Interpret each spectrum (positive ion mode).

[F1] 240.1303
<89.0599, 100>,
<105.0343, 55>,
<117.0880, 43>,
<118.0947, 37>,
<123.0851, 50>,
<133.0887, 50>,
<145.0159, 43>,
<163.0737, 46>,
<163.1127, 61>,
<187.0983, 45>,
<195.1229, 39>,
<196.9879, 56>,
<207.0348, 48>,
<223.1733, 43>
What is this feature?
Low-mass fragments fit 163.1127 C11H15O+, 89.0599 C4H9O2+. Commonly read as 89.0599 (polyethylene glycol unit), though other structures fit. Retention time: 3.3 min.

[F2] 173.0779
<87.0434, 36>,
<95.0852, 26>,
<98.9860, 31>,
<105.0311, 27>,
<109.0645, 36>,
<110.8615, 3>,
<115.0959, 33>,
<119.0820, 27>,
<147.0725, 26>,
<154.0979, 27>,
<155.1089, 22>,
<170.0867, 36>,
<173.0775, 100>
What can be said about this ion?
Possibly a dimer of the ion at 87.0434. Retention time: 3.5 min.

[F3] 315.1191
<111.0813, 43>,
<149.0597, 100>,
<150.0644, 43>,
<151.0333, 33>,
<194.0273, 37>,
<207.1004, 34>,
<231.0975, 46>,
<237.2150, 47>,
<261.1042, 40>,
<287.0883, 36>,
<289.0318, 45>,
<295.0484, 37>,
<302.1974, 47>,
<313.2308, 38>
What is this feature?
Neutral losses: C2H4 to 287.0883. Low-mass fragments fit 111.0813 C7H11O+. Retention time: 4.0 min.

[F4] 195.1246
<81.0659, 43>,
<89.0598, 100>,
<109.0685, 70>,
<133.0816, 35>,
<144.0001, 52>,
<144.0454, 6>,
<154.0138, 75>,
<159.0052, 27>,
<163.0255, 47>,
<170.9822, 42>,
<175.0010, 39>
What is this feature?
Low-mass fragments fit 89.0598 C4H9O2+. Commonly read as 89.0598 (polyethylene glycol unit), though other structures fit. Retention time: 4.3 min.

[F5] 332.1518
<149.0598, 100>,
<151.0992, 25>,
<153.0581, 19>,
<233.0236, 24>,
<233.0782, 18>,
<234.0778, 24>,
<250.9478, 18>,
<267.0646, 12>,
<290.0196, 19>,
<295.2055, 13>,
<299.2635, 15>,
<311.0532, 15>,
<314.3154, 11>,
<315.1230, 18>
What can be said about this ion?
Best ion formula, uncertain: C18H22NO5+. A better scan would help confirm this. Retention time: 4.8 min.

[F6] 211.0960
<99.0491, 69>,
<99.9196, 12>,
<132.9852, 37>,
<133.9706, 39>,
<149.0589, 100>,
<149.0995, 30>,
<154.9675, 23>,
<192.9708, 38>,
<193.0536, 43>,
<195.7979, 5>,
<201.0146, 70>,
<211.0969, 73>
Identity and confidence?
Best ion formula, uncertain: C11H15O4+. This ion alone may not settle the call. Some main peaks are unassigned, so the spectrum may be mixed. Retention time: 5.9 min.

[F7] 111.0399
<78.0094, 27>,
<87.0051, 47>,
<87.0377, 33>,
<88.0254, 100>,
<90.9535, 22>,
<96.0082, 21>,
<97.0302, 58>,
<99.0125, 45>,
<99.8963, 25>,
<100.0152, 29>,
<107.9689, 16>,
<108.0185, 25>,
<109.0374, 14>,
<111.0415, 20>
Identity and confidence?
Not annotated. Retention time: 6.6 min.

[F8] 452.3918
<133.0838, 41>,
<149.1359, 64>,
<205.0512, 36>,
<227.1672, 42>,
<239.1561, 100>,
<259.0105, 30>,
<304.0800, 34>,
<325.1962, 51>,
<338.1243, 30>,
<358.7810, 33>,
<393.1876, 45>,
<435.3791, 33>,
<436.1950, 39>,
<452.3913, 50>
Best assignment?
Best ion formula, uncertain: C24H54NO6+. A better scan would help confirm this. Some main peaks are unassigned, so the spectrum may be mixed. Retention time: 7.6 min.

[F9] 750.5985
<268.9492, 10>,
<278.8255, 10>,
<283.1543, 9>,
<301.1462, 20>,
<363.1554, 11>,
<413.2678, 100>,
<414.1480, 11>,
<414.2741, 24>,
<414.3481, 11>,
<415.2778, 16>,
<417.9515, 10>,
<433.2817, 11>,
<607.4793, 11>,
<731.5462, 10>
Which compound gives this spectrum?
Candidate ion formulas, none certain: C41H85NO8P+ (score 0.26, explains 57%). Retention time: 8.7 min.

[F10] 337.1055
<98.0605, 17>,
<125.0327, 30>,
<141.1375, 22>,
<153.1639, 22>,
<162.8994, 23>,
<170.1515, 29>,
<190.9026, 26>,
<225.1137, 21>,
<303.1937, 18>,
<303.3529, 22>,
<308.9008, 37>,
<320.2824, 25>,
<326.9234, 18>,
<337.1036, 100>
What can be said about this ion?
Low-mass fragments fit 153.1639 C11H21+, 141.1375 C8H17N2+. Retention time: 8.7 min.

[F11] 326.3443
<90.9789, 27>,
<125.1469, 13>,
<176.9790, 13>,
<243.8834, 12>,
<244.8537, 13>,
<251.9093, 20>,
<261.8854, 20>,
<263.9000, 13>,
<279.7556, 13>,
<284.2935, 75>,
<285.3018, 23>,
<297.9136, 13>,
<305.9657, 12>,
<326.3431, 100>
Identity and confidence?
Best ion formula, uncertain: C21H44NO+. A better scan would help confirm this. Retention time: 8.8 min.

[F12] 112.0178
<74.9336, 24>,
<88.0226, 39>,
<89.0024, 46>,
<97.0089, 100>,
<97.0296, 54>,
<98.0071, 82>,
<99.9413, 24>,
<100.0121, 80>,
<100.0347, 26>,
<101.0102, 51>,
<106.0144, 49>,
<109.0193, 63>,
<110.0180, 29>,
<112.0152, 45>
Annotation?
Not annotated. Retention time: 10.0 min.

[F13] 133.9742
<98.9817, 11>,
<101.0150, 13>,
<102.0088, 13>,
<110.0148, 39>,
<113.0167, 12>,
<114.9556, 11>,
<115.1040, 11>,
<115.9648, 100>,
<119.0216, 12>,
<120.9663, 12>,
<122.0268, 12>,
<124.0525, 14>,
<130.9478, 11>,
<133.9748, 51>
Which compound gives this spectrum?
Neutral losses: H2O to 115.9648. Retention time: 10.0 min.

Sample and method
Source given for the study: Homo sapiens
Acquired on: maXis
Preparation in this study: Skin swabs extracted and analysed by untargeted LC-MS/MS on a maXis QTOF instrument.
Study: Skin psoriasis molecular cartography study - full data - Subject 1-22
Tags: Skin, Psoriasis
